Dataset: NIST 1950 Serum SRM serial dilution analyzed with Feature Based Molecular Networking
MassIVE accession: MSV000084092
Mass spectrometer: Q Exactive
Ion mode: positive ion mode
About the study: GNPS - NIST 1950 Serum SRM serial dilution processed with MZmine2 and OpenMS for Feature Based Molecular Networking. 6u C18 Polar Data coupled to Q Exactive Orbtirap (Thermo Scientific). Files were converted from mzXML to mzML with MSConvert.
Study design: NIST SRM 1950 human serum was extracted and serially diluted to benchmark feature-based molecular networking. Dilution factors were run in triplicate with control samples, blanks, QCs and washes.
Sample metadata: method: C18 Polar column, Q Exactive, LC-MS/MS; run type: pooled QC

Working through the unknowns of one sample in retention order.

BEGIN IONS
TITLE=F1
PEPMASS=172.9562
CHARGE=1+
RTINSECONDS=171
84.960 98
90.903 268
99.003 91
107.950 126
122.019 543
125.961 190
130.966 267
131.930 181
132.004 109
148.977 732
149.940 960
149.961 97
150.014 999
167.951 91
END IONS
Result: Likely inorganic or metal-containing ion.

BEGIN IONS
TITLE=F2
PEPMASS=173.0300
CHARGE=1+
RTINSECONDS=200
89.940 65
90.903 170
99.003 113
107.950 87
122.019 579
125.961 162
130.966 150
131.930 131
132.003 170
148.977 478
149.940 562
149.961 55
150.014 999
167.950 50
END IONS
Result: Likely inorganic or metal-containing ion.

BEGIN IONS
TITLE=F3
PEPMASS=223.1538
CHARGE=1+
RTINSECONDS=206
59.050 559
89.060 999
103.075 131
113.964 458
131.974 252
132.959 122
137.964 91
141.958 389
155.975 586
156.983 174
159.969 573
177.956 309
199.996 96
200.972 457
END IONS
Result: C10H23O5+; most likely C10H22O5 as [M+H]+. No structure assigned. Some main peaks are unassigned, so the spectrum may be mixed.

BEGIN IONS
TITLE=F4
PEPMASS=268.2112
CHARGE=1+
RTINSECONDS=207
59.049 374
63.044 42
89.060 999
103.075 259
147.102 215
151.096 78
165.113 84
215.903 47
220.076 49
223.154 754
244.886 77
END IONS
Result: Losses from the precursor: C2H7N to 223.154. No confident formula. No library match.

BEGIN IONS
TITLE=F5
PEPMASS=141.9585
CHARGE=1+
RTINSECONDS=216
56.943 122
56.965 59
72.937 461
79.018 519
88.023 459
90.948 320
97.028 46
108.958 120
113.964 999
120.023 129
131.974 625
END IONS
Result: Likely inorganic or metal-containing ion.

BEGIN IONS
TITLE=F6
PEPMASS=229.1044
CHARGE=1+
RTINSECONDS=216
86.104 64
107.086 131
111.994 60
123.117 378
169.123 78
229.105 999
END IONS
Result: Ranked ion formulas (unconfirmed): C15H17S+ (score 0.33, explains 56%). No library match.

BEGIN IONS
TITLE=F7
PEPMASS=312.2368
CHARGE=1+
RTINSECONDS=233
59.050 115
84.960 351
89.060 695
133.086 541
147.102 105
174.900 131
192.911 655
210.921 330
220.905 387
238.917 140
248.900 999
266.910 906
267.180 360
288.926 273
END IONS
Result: Losses from the precursor: C2H7N to 267.180. No confident formula. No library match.

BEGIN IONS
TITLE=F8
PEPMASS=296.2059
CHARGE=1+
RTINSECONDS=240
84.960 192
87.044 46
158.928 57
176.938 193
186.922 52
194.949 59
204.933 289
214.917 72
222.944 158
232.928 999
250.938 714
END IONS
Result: Likely inorganic or metal-containing ion.

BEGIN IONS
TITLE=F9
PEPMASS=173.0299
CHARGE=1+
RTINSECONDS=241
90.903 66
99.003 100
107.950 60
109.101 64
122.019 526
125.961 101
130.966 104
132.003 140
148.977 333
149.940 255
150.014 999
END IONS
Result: Likely inorganic or metal-containing ion.

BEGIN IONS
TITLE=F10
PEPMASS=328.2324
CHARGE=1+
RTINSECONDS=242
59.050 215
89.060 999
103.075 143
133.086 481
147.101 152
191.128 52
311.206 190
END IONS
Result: Tentatively COCCOCCOCCOCCOCCOCCOC (C14H30O7, [M+NH4]+).
Fragment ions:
- 59.050 C3H7O+
- 89.060 C4H9O2+
- 103.075 C5H11O2+
- 133.086 C6H13O3+
- 147.101 C7H15O3+
- 311.206 C14H31O7+
Candidates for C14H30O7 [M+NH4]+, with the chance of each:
- 60% COCCOCCOCCOCCOCCOCCOC
- 40% none of these

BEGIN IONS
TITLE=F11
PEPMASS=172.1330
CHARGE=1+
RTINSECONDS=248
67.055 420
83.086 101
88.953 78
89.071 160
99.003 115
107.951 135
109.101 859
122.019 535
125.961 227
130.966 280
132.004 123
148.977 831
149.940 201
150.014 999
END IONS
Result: No confident formula. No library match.

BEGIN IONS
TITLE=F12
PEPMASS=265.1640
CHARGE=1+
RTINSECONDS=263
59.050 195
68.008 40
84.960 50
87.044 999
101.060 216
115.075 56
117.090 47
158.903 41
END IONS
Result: Tentatively 18-Crown-6, C1COCCOCCOCCOCCOCCO1 (C12H24O6, [M+H]+).
Fragment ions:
- 59.050 C3H7O+
- 87.044 C4H7O2+
- 101.060 C5H9O2+
- 115.075 C6H11O2+
- 117.090 C6H13O2+
Candidates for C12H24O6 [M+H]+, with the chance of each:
- 51% 18-Crown-6, C1COCCOCCOCCOCCOCCO1
- 5% 2-[2-[2-(2-ethoxyethoxy)ethoxy]ethoxy]ethyl acetate, CCOCCOCCOCCOCCOC(C)=O (in silico)
- 44% none of these

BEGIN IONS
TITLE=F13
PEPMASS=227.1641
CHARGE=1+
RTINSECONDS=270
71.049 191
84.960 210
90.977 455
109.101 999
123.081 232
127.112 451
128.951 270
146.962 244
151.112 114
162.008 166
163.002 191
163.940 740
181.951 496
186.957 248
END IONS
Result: Tentative composition C13H23O3+. This spectrum alone may not be enough to confirm it. Some main peaks are unassigned, so the spectrum may be mixed.

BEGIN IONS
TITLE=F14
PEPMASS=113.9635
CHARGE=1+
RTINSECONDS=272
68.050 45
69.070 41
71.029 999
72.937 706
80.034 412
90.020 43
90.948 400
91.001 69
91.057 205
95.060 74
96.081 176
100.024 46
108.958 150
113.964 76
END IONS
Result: No confident formula. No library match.

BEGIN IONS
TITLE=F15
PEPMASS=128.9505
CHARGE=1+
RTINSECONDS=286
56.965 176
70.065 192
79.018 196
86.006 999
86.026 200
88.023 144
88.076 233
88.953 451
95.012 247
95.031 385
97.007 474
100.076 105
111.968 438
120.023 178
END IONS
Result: No confident formula. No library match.
